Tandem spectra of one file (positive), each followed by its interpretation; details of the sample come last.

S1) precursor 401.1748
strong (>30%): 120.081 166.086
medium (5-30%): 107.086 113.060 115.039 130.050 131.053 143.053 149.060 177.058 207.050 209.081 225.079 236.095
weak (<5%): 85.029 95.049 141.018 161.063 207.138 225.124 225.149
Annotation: Fragments with one fitting formula: 130.050 C5H8NO3+, 120.081 C8H10N+, 115.039 C5H7O3+, 113.060 C6H9O2+, 107.086 C8H11+. Tentative formulas, best first: C18H29N2O6S+ (score 0.19, explains 96%). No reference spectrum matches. RT = 46 s

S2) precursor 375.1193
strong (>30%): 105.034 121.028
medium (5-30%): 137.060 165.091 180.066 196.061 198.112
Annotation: Tentative formulas, best first: C18H19N2O7+ (score 0.38, explains 92%). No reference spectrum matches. RT = 55 s

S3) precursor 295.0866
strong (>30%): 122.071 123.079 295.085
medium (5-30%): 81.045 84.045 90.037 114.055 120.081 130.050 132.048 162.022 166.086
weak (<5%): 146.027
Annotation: Tentative composition C12H15N4O3S+. RT = 67 s.
Candidates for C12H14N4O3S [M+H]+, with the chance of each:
  0.13 Cc1ncc(Cn2c(C)c(CC(=O)O)sc2=O)c(N)n1 (in silico)
  0.87 not listed
Peak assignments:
  81.045 C4H5N2+
  84.045 C4H6NO+
  90.037 C3H8NS+
  114.055 C5H8NO2+ (loss of C7H7N3OS)
  120.081 C8H10N+ (loss of C4H5N3O3S)
  122.071 C6H8N3+ (loss of C6H7NO3S)
  123.079 C6H9N3+•
  130.050 C5H8NO3+ (loss of C7H7N3S)
  132.048 C5H10NOS+ (loss of C7H5N3O2)
  146.027 C5H8NO2S+ (loss of C7H7N3O)
  162.022 C5H8NO3S+ (loss of C7H7N3)
  166.086 C9H12NO2+ (loss of C3H3N3OS)
  295.085 precursor

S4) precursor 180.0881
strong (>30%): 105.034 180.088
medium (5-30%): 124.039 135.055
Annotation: Likely formula C7H9N5O ([M+H]+, ion C7H10N5O+). RT = 49 s

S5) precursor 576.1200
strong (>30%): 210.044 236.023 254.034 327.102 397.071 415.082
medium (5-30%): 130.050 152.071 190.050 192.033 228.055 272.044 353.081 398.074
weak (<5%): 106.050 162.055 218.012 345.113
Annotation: Fragments with one fitting formula: 152.071 C8H10NO2+, 130.050 C5H8NO3+. Formula: undetermined. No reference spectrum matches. RT = 69 s

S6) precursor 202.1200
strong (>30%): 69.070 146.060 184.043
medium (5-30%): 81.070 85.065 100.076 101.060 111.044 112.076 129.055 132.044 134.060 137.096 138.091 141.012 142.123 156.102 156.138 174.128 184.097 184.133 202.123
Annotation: Likely formula C13H15NO ([M+H]+, ion C13H16NO+). RT = 53 s.
Peak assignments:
  69.070 C5H9+ (loss of C8H7NO)
  81.070 C6H9+ (loss of C7H7NO)
  85.065 C5H9O+ (loss of C8H7N)
  100.076 C5H10NO+ (loss of C8H6)
  112.076 C6H10NO+ (loss of C7H6)
  132.044 C8H6NO+ (loss of C5H10)
  134.060 C8H8NO+ (loss of C5H8)
  137.096 C9H13O+ (loss of C4H3N)
  138.091 C8H12NO+ (loss of C5H4)
  146.060 C9H8NO+ (loss of C4H8)
  174.128 C12H16N+ (loss of CO)
  202.123 precursor

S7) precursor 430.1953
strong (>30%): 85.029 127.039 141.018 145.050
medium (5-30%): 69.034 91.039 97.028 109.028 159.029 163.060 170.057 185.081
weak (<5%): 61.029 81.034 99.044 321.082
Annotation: Fragments with one fitting formula: 127.039 C6H7O3+, 109.028 C6H5O2+, 97.028 C5H5O2+, 91.039 C3H7O3+, 85.029 C4H5O2+, 69.034 C4H5O+. Formula: undetermined. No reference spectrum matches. RT = 66 s

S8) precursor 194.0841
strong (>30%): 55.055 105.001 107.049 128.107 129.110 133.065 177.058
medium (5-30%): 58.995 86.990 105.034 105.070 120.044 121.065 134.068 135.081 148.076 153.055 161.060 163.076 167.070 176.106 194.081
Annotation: Tentative composition C7H16NO3S+. RT = 69 s.
Peak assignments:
  55.055 C4H7+ (loss of C3H9NO3S)
  58.995 C2H3S+ (loss of C5H13NO3)
  86.990 C3H3OS+ (loss of C4H13NO2)
  105.001 C3H5O2S+ (loss of C4H11NO)
  105.034 C7H5O+ (loss of H11NO2S)
  107.049 C7H7O+ (loss of H9NO2S)
  128.107 C7H14NO+ (loss of H2O2S)
  177.058 C7H13O3S+ (loss of NH3)

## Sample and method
Source: Homo sapiens
Mass spectrometer: Q Exactive
Study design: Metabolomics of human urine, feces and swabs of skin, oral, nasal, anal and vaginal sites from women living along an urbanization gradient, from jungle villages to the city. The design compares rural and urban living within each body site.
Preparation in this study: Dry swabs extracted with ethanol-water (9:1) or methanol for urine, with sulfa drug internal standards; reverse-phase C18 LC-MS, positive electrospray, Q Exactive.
Extract: methanol
Method: C18 positive ESI, Q Exactive
Material: urine
Clinical group: healthy
Project: Amerindians UrbanizationGradient
MassIVE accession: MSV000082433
